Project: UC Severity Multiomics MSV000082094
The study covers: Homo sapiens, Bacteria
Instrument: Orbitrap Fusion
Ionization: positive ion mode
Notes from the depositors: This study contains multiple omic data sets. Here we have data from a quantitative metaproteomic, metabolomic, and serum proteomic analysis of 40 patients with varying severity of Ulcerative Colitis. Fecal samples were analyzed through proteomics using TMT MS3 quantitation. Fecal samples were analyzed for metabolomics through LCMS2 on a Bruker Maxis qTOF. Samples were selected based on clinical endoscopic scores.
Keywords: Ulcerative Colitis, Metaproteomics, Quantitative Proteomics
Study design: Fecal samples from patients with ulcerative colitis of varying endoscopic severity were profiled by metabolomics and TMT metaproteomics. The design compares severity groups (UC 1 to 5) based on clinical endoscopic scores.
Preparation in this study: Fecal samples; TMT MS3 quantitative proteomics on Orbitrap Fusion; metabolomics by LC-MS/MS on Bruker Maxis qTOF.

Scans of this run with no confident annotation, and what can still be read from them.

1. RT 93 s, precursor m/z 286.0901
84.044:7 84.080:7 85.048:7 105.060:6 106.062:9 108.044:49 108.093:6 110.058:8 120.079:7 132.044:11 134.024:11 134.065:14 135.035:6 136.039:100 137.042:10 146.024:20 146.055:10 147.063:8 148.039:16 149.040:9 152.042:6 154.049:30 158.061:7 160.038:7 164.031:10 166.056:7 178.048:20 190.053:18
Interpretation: Tentative composition C12H16NO7+. Estimated probability 0.88.
Possible structures for C12H15NO7 [M+H]+ (probability): O=C(O)c1ccccc1NOC1OC(CO)C(O)C1O (9%); O=C(O)c1ccc(NC2OCC(O)C(O)C2O)cc1O (in silico) (5%); not listed (86%)
Assigned peaks: 84.044 = C4H6NO+; 84.080 = C5H10N+; 108.044 = C6H6NO+; 110.058 = C6H8NO+; 120.079 = C8H10N+; 132.044 = C8H6NO+; 136.039 = C7H6NO2+; 147.063 = C6H11O4+; 148.039 = C8H6NO2+; 154.049 = C7H8NO3+; 160.038 = C9H6NO2+; 178.048 = C9H8NO3+

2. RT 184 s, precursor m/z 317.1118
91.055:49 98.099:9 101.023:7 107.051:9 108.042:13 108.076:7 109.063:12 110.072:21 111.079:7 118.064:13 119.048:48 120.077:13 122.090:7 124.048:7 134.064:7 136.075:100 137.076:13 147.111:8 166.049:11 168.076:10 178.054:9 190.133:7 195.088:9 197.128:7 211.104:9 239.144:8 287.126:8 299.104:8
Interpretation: Tentative composition C16H17N2O5+. Estimated probability 0.56.
Assigned peaks: 91.055 = C7H7+; 101.023 = C4H5O3+; 109.063 = C7H9O+; 118.064 = C8H8N+; 119.048 = C8H7O+; 136.075 = C8H10NO+; 166.049 = C8H8NO3+

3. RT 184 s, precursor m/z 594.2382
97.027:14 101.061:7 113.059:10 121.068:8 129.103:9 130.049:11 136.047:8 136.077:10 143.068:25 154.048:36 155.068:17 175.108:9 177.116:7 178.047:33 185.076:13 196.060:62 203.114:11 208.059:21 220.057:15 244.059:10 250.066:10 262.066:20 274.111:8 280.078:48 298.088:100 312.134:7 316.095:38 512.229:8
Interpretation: Likely formula C25H39NO15 ([M+H]+, ion C25H40NO15+). Estimated probability 0.78.
Assigned peaks: 97.027 = C5H5O2+; 113.059 = C6H9O2+; 130.049 = C5H8NO3+; 155.068 = C8H11O3+; 196.060 = C9H10NO4+; 208.059 = C10H10NO4+; 244.059 = C13H10NO4+; 262.066 = C10H14O8+•; 274.111 = C8H20NO9+; 316.095 = C20H14NO3+; 512.229 = C21H38NO13+ (C4H2O2 lost)

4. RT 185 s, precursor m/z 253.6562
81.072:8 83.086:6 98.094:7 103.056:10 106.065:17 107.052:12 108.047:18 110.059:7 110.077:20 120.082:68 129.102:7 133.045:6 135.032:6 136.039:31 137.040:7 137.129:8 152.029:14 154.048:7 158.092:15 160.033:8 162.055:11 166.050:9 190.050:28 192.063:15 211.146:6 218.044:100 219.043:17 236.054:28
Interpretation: No confident match or formula.

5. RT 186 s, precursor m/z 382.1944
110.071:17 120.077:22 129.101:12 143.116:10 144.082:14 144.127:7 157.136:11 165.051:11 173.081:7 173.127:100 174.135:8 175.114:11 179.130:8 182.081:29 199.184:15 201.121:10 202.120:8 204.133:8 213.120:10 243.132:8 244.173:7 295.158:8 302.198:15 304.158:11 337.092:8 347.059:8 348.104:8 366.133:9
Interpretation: Tentative composition C18H28N3O6+. Estimated probability 0.64.
Possible structures for C18H27N3O6 [M+H]+ (probability): Thr-Val-Tyr, CC(C)C(NC(=O)C(N)C(C)O)C(=O)NC(Cc1ccc(O)cc1)C(=O)O (15%); Ser-Leu-Tyr, CC(C)CC(NC(=O)C(N)CO)C(=O)NC(Cc1ccc(O)cc1)C(=O)O (11%); Ser-Ile-Tyr, CCC(C)C(NC(=O)C(N)CO)C(=O)NC(Cc1ccc(O)cc1)C(=O)O (5%); CC(C)CC(NC(=O)C(O)CN)C(=O)NC(Cc1ccc(O)cc1)C(=O)O (3%); not listed (66%)
Assigned peaks: 110.071 = C5H8N3+; 129.101 = C6H13N2O+; 165.051 = C4H9N2O5+; 173.127 = C8H17N2O2+; 182.081 = C9H12NO3+; 202.120 = C13H16NO+; 204.133 = C8H18N3O3+; 243.132 = C11H19N2O4+

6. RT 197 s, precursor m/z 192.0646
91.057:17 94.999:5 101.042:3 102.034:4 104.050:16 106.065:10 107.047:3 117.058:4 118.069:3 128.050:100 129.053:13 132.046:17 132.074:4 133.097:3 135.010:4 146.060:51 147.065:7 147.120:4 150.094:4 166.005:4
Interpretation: Tentative composition C10H10NO3+. Another ion of the same compound would help confirm this. Estimated probability 0.83.
Assigned peaks: 104.050 = C7H6N+ (C3H4O3 lost); 106.065 = C7H8N+ (C3H2O3 lost); 128.050 = C9H6N+ (CH2O2 + H2O lost); 146.060 = C9H8NO+ (CH2O2 lost)

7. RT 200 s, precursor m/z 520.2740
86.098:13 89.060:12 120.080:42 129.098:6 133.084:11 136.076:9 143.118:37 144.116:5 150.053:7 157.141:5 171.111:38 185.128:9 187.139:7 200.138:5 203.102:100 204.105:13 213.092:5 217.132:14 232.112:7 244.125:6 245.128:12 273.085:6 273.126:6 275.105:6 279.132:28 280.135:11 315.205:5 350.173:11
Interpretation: Low-mass fragments fit 143.118 C7H15N2O+, 136.076 C8H10NO+, 120.080 C8H10N+, 89.060 C4H9O2+.

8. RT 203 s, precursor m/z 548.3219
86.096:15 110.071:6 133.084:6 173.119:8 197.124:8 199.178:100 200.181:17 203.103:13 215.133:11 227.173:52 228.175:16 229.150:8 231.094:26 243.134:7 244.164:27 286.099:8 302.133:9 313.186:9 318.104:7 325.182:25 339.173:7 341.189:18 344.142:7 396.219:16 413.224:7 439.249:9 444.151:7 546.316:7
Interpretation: Low-mass fragments fit 86.096 C5H12N+.
